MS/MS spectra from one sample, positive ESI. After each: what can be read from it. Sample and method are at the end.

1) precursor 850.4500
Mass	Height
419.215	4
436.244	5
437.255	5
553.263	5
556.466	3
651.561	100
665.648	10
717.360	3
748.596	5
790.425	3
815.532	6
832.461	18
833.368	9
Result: Tentative composition C42H69NNaO15+. This scan alone may not settle the call. Much of the strong signal is not assigned to this ion. Retention 10.9 min.

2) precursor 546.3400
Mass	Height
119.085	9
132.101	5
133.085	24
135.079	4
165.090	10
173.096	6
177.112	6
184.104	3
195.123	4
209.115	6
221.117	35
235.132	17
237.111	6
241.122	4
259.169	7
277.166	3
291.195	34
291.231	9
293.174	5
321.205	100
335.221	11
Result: By mass alone: 133.085 C6H13O3+, 119.085 C9H11+. Possible markers: 133.085 (polyethylene glycol unit). No formula scored well. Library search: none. Retention 10.8 min.

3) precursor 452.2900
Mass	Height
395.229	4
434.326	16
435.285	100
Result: Tentative composition C27H38N3O3+. This scan alone may not settle the call. Retention 10.8 min.

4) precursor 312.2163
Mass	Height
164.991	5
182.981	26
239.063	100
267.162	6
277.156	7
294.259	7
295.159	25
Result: Ion formula C17H30NO4+; adduct and structure open. This scan alone may not settle the call. Much of the strong signal is not assigned to this ion. Retention 11.3 min.

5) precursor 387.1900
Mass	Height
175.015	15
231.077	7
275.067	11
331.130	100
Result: No formula scored well. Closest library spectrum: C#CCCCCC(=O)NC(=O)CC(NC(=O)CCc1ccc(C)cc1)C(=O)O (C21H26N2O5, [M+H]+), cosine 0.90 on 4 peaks; too weak to name it. Retention 11.3 min.

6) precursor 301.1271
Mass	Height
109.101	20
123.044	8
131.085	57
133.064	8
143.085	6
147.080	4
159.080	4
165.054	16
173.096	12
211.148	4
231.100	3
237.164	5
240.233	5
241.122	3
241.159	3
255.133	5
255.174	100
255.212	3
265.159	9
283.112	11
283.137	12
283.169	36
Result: By mass alone: 143.085 C11H11+, 131.085 C10H11+, 123.044 C7H7O2+, 109.101 C8H13+. No formula scored well. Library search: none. Retention 11.0 min.

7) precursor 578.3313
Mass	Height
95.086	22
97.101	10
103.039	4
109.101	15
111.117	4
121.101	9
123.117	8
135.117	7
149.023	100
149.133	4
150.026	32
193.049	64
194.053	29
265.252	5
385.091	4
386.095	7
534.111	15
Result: By mass alone: 135.117 C10H15+, 123.117 C9H15+, 121.101 C9H13+, 109.101 C8H13+, 97.101 C7H13+, 95.086 C7H11+. No formula scored well. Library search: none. Retention 10.9 min.

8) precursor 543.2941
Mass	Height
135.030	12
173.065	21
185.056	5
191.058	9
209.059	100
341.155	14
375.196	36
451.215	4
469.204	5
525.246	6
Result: Tentative composition C31H43O8+. This scan alone may not settle the call. Confidence 0.69. Retention 11.0 min.
Peak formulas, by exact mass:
209.059: C14H9O2+

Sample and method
Organism or sample type: Homo sapiens
Instrument: LTQ Orbitrap Velos
Preparation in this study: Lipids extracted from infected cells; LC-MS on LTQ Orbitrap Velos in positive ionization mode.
Treatment: mock infection
Method: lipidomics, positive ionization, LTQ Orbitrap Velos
Time: 48 h post-infection
Material: cells
Strain: 2B4
Dose: MOI 5
Project: Lipidomics charactarization of SARS infected 2B4 cells positive ionization
